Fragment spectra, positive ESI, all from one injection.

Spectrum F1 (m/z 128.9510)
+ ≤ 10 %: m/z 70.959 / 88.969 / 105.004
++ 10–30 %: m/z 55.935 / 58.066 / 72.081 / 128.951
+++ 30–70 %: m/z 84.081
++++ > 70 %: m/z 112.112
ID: No confident formula. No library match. CE 30.

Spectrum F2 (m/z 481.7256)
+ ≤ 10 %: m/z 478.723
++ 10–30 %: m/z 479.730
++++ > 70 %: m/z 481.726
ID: Likely inorganic or metal-containing ion. A better scan would help confirm this. Estimated probability 0.78.

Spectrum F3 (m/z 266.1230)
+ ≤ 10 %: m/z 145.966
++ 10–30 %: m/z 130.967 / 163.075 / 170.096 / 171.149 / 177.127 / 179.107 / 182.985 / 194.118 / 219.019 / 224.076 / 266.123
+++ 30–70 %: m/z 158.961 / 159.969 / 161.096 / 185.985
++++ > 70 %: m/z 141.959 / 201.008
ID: Neutral losses: C3H6 to 224.076. No confident formula. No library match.

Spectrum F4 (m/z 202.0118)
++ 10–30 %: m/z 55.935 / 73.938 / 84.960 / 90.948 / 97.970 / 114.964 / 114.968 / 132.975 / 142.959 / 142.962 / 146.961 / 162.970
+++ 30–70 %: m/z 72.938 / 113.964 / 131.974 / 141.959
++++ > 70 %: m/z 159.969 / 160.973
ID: Likely inorganic or metal-containing ion. Estimated probability 0.65. CE 30.

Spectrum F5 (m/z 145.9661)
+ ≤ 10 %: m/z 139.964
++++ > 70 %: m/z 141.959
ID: Likely inorganic or metal-containing ion. Estimated probability 0.80.

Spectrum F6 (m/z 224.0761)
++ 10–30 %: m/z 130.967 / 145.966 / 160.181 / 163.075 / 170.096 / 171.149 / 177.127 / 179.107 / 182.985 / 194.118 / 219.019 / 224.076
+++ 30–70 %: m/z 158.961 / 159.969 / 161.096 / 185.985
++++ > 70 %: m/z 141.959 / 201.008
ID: No confident formula. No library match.

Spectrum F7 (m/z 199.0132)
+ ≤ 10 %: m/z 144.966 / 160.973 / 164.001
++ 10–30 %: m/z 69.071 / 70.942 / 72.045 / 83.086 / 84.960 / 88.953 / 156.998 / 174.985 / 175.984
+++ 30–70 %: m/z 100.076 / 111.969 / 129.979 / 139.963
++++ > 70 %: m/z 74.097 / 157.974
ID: No confident formula. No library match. CE 30.

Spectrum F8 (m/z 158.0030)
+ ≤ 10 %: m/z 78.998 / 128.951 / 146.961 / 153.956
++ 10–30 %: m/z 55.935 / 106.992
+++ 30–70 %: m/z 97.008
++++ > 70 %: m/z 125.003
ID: Likely inorganic or metal-containing ion. A better scan would help confirm this. Estimated probability 0.78. CE 30.

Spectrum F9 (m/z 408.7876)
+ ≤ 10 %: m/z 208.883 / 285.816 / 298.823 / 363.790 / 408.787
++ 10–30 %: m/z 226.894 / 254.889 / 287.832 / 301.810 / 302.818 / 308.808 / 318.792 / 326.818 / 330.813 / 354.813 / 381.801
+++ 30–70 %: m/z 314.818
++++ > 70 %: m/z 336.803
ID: Likely inorganic or metal-containing ion. Estimated probability 0.80. CE 30.

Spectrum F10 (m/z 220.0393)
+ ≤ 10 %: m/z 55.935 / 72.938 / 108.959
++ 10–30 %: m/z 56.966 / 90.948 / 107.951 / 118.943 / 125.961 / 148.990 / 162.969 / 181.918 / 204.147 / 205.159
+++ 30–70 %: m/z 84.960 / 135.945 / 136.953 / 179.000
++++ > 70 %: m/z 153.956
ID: Likely inorganic or metal-containing ion. Estimated probability 0.80. CE 30.

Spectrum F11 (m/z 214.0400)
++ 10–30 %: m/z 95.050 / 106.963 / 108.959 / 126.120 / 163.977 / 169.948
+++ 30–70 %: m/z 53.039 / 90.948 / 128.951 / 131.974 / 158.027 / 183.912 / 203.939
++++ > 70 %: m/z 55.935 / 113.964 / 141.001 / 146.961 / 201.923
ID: Likely inorganic or metal-containing ion. Estimated probability 0.80. CE 30.

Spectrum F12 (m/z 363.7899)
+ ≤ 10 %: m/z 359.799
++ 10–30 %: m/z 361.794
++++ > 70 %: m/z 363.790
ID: Likely inorganic or metal-containing ion. A better scan would help confirm this. Estimated probability 0.78.

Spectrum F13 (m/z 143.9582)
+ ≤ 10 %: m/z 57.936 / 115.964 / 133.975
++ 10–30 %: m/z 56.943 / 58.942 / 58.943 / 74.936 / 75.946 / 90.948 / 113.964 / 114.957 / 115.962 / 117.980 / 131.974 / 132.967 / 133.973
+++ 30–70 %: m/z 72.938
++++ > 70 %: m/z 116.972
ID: Likely inorganic or metal-containing ion. Estimated probability 0.80. CE 30.

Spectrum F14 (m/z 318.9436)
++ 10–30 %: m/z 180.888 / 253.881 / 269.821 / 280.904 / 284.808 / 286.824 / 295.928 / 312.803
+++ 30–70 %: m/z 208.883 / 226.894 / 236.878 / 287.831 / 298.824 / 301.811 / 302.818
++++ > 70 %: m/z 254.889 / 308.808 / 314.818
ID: Likely inorganic or metal-containing ion. Estimated probability 0.80. CE 30.

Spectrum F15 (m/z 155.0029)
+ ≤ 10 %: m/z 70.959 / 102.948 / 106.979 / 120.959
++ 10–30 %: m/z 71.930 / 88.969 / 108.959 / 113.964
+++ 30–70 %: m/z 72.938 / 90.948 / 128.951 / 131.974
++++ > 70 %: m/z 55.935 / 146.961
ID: Likely inorganic or metal-containing ion. Estimated probability 0.80. CE 30.
